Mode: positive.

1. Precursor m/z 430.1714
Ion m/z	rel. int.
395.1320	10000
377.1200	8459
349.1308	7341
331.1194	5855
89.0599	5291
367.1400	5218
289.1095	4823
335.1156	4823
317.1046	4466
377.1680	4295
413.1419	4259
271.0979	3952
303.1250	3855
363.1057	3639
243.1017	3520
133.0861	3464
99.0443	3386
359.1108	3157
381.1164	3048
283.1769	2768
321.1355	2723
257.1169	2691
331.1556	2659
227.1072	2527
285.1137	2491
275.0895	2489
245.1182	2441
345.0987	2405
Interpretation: Ion formula C19H28NO10+; adduct and structure open. A better scan would help confirm this. RT 255 s.

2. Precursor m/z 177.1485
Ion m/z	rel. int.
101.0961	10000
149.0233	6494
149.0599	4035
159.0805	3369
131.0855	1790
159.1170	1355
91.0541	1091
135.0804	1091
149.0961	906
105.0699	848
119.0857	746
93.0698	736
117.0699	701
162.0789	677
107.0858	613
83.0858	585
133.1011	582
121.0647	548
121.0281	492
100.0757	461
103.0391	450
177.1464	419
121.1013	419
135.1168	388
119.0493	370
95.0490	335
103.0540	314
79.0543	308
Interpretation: Ion C9H21O3+, likely [M+H]+ of C9H20O3; structure open. RT 336 s.

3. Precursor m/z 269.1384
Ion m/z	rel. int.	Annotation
169.0471	10000
251.1277	5552	C14H19O4+
269.1380	4702	precursor
223.1328	2456	C13H19O3+
167.0702	2311	C9H11O3+
205.1223	1864	C13H17O2+
127.0754	1323	C7H11O2+
125.0597	1272	C7H9O2+
209.1171	1105	C12H17O3+
233.1173	986	C14H17O3+
149.0598	894	C9H9O2+
139.0754	874	C8H11O2+
191.1067	710	C12H15O2+
97.0648	696	C6H9O+
101.0597	644	C5H9O2+
207.1378	623	C13H19O2+
109.0648	528	C7H9O+
93.0698	527	C7H9+
165.0910	517	C10H13O2+
145.1013	510	C11H13+
111.0805	496	C7H11O+
163.1116	492	C11H15O+
159.1167	485	C12H15+
123.0804	481	C8H11O+
135.0805	474	C9H11O+
121.0649	473	C8H9O+
151.0389	471	C8H7O3+
107.0856	470	C8H11+
Interpretation: Ion C14H21O5+, likely [M+H]+ of C14H20O5; structure open. Estimated probability 0.82. RT 322 s.

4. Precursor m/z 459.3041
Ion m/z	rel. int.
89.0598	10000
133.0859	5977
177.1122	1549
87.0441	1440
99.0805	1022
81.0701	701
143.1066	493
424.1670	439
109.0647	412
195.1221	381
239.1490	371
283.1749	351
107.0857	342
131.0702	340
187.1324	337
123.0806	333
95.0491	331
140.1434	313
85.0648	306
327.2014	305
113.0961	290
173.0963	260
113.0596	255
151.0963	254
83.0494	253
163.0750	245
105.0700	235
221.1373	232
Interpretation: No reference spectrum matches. Formula: undetermined. Low-mass fragments fit 133.0859 C6H13O3+, 99.0805 C6H11O+, 89.0598 C4H9O2+, 87.0441 C4H7O2+, 81.0701 C6H9+. Possible markers: 133.0859 (polyethylene glycol unit), 89.0598 (polyethylene glycol unit). RT 369 s.

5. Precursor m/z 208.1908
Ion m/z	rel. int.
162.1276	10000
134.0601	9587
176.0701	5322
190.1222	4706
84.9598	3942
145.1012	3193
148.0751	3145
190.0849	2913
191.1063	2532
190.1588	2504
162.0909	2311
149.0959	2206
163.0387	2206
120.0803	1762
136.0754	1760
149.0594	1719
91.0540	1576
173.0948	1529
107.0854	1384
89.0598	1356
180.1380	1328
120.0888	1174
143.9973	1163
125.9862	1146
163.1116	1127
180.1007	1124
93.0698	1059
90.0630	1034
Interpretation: Best ion formula, uncertain: C10H26NO3+. The call may need more than this one scan. RT 295 s.

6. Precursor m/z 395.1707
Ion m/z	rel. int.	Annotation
157.0860	10000	C8H13O3+
395.1719	6260	precursor
216.1231	4590
377.1576	2371
271.1325	2271	C17H19O3+
317.1387	2214	C18H21O5+
331.1542	2162	C19H23O5+
299.1279	1777	C18H19O4+
229.1228	1765	C15H17O2+
215.1068	1726	C14H15O2+
125.0597	1716	C7H9O2+
243.1377	1665	C16H19O2+
257.1165	1588	C16H17O3+
157.1008	1472	C12H13+
297.1849	1436
253.1229	1428	C17H17O2+
313.1434	1393	C19H21O4+
201.0914	1385	C13H13O2+
359.1458	1371
345.1340	1368	C19H21O6+
203.1066	1315	C13H15O2+
303.1565	1285
289.1435	1281	C17H21O4+
173.0959	1248	C12H13O+
239.1070	1199
303.1238	1194
349.1647	1179	C19H25O6+
285.1484	1166	C18H21O3+
Interpretation: Ion C20H27O8+, likely [M+H]+ of C20H26O8; structure open. Estimated probability 0.84. RT 372 s.

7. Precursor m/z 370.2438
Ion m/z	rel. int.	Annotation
207.1591	10000	C10H23O4+
89.0597	7256	C4H9O2+
117.0546	4478	C5H9O3+
151.0965	3447	C6H15O4+
133.0859	3000	C6H13O3+
87.0441	2729	C4H7O2+
131.0703	2196	C6H11O3+
335.1490	2079
163.1328	1633	C8H19O3+
145.1222	1431	C8H17O2+
353.1599	1268
101.0961	1131	C6H13O+
317.1383	1102
289.1436	1058
107.0703	1016	C4H11O3+
307.1539	872
335.1118	748
275.1278	712
99.0441	681	C5H7O2+
353.1216	668
271.1330	657
229.1225	625
307.1177	588
257.1170	533
85.0285	482	C4H5O2+
115.0753	478	C6H11O2+
303.1231	450
117.0909	449	C6H13O2+
Interpretation: Best ion formula, uncertain: C16H36NO8+. Estimated probability 0.56. RT 330 s.

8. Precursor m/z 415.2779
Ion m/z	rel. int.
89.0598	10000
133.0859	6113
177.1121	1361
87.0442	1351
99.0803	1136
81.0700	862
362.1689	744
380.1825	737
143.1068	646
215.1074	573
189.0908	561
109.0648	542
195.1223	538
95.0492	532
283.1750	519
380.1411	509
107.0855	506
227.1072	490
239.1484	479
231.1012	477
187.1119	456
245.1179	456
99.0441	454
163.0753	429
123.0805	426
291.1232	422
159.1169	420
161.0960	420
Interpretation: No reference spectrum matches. Formula: undetermined. Low-mass fragments fit 143.1068 C8H15O2+, 133.0859 C6H13O3+, 109.0648 C7H9O+, 107.0855 C8H11+, 99.0803 C6H11O+, 95.0492 C6H7O+, 89.0598 C4H9O2+, 87.0442 C4H7O2+, 81.0700 C6H9+. Possible markers: 133.0859 (polyethylene glycol unit), 89.0598 (polyethylene glycol unit). RT 360 s.

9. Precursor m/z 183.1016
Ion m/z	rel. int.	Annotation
98.9841	10000
99.0440	6714	C5H7O2+
127.0153	3477
183.1014	3081	precursor
123.0803	2433	C8H11O+
95.0855	1771	C7H11+
151.0753	1693	C9H11O2+
155.1065	1560	C9H15O2+
127.0752	1249	C7H11O2+
155.0466	1168
165.0909	1052	C10H13O2+
137.0959	1025	C9H13O+
95.0491	833	C6H7O+
109.0648	822	C7H9O+
141.0909	782	C8H13O2+
142.1225	743
113.9636	688
81.0700	659	C6H9+
109.1011	461	C8H13+
93.0699	451	C7H9+
125.0596	433	C7H9O2+
119.0855	412	C9H11+
105.0698	369
151.0389	328
165.1273	318
97.0648	313
131.9741	257
147.0803	245
Interpretation: Ion formula C10H15O3+; adduct and structure open. Estimated probability 0.99. RT 344 s.

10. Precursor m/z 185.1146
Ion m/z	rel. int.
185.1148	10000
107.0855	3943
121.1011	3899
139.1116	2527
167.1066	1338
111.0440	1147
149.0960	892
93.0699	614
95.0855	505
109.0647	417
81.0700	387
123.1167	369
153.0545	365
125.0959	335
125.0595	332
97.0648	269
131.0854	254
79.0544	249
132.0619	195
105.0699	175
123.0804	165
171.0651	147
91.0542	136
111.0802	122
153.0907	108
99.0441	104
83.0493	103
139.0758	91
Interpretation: Ion formula C8H18NaO3+; adduct and structure open. Another ion of the same compound would help confirm this. RT 276 s.

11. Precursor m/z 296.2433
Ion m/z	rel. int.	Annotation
117.0910	10000	C6H13O2+
251.1853	8149	C12H27O5+
175.1328	2578
264.1243	1718
278.1389	1279
218.1172	790
278.1033	771
278.2100	757
246.1118	698
236.1289	640
149.1172	637	C7H17O3+
101.0597	572	C5H9O2+
250.1440	557
173.0811	542
260.1287	541
135.1014	522	C6H15O3+
204.1005	518
113.0597	514	C6H9O2+
131.0704	472	C6H11O3+
115.0754	466	C6H11O2+
99.0440	461	C5H7O2+
264.0871	438
279.1242	436
190.1209	409
99.0805	407	C6H11O+
133.0858	404	C6H13O3+
250.1087	403
87.0442	370
Interpretation: [M+NH4]+ of C14H30O5; best candidate, uncertain: CCOCC(C)OCC(C)OCC(C)OCC(C)O. Class: Organooxygen compounds. Estimated probability 0.57. RT 271 s.
Ranked candidates for C14H30O5 [M+NH4]+: CCOCC(C)OCC(C)OCC(C)OCC(C)O (0.57); 2-[2-[2-(2-ethoxypropoxy)propoxy]propoxy]propan-1-ol, CCOC(C)COC(C)COC(C)COC(C)CO (0.06); not listed (0.37)

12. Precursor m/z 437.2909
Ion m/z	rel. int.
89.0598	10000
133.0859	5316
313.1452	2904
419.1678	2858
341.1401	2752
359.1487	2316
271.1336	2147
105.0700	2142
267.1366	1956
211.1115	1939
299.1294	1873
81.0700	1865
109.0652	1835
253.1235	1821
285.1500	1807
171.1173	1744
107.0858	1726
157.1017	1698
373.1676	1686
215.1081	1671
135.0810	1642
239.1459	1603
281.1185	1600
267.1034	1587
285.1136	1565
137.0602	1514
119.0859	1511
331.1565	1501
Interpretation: Best ion formula, uncertain: C25H41O6+. RT 365 s.

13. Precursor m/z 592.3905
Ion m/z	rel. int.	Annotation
89.0598	10000	C4H9O2+
133.0859	6436	C6H13O3+
117.0546	4099	C5H9O3+
177.1120	1749	C8H17O4+
87.0442	1582	C4H7O2+
161.0809	485	C7H13O4+
131.0702	468	C6H11O3+
103.0754	370
147.1009	334
175.0964	331
221.1379	283
101.0596	201
Interpretation: Tentatively OCCOCCOCCOCCOCCOCCCCOCCOCCOCCOCCOCCOCCO or a related isomer (C26H54O13, [M+NH4]+). Estimated probability 0.51. RT 308 s.

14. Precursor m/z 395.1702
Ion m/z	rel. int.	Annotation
395.1718	10000	precursor
377.1607	5737
299.1276	5571	C18H19O4+
271.1328	5518	C17H19O3+
331.1542	5107	C19H23O5+
317.1394	4675
229.1222	4512	C15H17O2+
289.1439	4023	C17H21O4+
359.1497	3955	C20H23O6+
257.1173	3931	C16H17O3+
313.1433	3865	C19H21O4+
211.1124	3796	C15H15O+
345.1339	3770	C19H21O6+
349.1652	3584	C19H25O6+
363.1499	3518
253.1228	3503	C17H17O2+
285.1489	3474	C18H21O3+
171.1166	3435	C13H15+
239.1071	3416
243.1384	3386	C16H19O2+
215.1065	3354	C14H15O2+
109.0648	3291	C7H9O+
173.0961	3247	C12H13O+
145.1011	3235	C11H13+
157.1012	3206	C12H13+
187.1118	3147	C13H15O+
199.1115	3022	C14H15O+
107.0855	2920	C8H11+
Interpretation: Ion C20H27O8+, likely [M+H]+ of C20H26O8; structure open. Estimated probability 0.96. RT 350 s.

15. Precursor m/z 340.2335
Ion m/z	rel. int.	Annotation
191.1641	10000	C10H23O3+
163.1329	4937	C8H19O3+
115.1118	4646	C7H15O+
107.0703	2139	C4H11O3+
89.0598	2087	C4H9O2+
85.0285	1742	C4H5O2+
323.1490	1259
101.0598	1224	C5H9O2+
305.1383	1183
129.0910	1057	C7H13O2+
173.1537	981	C10H21O2+
101.0961	916	C6H13O+
111.0441	790	C6H7O2+
83.0493	706	C5H7O+
117.0910	648	C6H13O2+
87.0442	623	C4H7O2+
259.1329	555
277.1432	543
99.0441	475	C5H7O2+
115.0754	435	C6H11O2+
287.1281	408
305.1754	399
97.0284	398
207.1587	396
115.0388	378
143.0706	352
245.1170	324
217.1224	315
Interpretation: Ion C15H34NO7+, likely [M+NH4]+ of C15H30O7; structure open. A better scan would help confirm this. Estimated probability 0.89. RT 351 s.

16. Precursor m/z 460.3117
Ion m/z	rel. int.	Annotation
89.0598	10000	C4H9O2+
133.0859	7207	C6H13O3+
177.1121	2057	C8H17O4+
230.1753	1522	C12H24NO3+
174.1128	1159	C8H16NO3+
87.0442	1108	C4H7O2+
425.1415	1004
379.1384	891
407.1259	875
347.1119	719
333.1334	668
361.1272	646
393.1152	638
365.1201	622
347.1483	599
301.1078	574
319.1185	572
305.1017	540
397.1493	535
389.1611	529
407.1728	515
259.0966	477
301.1440	476
287.1277	460
315.1218	450
329.1014	447
131.0702	442	C6H11O3+
329.1390	420
Interpretation: Ion C20H46NO10+, likely [M+NH4]+ of C20H42O10; structure open. A better scan would help confirm this. Estimated probability 0.93. RT 286 s.

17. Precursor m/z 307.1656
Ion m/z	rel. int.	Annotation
307.1654	10000	precursor
289.1547	5801	C16H21N2O3+
275.1393	1467	C15H19N2O3+
229.1356	588
289.1150	522
261.1608	508
257.1292	403	C15H17N2O2+
275.1028	402
134.0964	395	C9H12N+
173.0957	380	C12H13O+
261.1132	333
183.1018	327	C10H15O3+
215.1043	292
201.0893	279
290.1383	274	C16H20NO4+
121.1012	263	C9H13+
127.0501	253	C5H7N2O2+
159.1164	226
247.1045	215
243.1385	214
247.1003	210
187.1097	208
243.1031	201
159.0802	195
145.1010	195
201.1247	191
191.1059	188
109.0648	179
Interpretation: Ion C16H23N2O4+, likely [M+H]+ of C16H22N2O4; structure open. Estimated probability 0.74. RT 260 s.

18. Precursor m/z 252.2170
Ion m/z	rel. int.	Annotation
117.0910	10000	C6H13O2+
118.0943	9038
131.1066	4790	C7H15O2+
207.1591	4268	C10H23O4+
176.1361	1451
99.0805	715	C6H11O+
192.1012	704
175.1331	627	C9H19O3+
234.1117	578
234.1486	576
224.0918	576
100.0834	546
164.1066	537
115.0755	537	C6H11O2+
75.0443	417	C3H7O2+
174.0549	396
136.1047	388
206.1169	381
135.1015	376
194.1469	365
234.1790	362
210.0766	362
220.0948	356
81.0701	302
220.1337	285
234.0761	266
178.0863	255
192.0656	225
Interpretation: Ion C12H30NO4+, likely [M+NH4]+ of C12H26O4; structure open. Estimated probability 0.88. RT 280 s.

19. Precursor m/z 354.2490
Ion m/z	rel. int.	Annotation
101.0597	10000	C5H9O2+
163.1328	7271	C8H19O3+
89.0598	6138	C4H9O2+
207.1590	4539	C10H23O4+
319.1541	2925
107.0702	2900	C4H11O3+
337.1650	2566
151.0965	1902	C6H15O4+
99.0441	1770	C5H7O2+
133.0859	1697	C6H13O3+
143.0704	1655	C7H11O3+
101.0961	1475	C6H13O+
291.1592	1254
273.1487	1234
85.0649	1188	C5H9O+
301.1433	1135
337.1270	1131
87.0441	956	C4H7O2+
113.0597	944	C6H9O2+
322.1293	901
145.1222	889	C8H17O2+
259.1331	844
83.0494	740	C5H7O+
319.1171	681
291.1227	634
336.1473	614
294.1352	580
129.0910	566	C7H13O2+
Interpretation: Best ion formula, uncertain: C16H36NO7+. Estimated probability 0.52. RT 364 s.

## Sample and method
Source given for the study: environmental samples
Acquired on: Q Exactive
Preparation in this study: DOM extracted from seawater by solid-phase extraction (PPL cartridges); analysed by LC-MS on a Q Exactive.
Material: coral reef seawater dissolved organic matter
Setting: coral reef
Method: Q Exactive LC-MS
Extract: solid-phase extraction (PPL)
Data set: DOM - Curacao Coral Reef
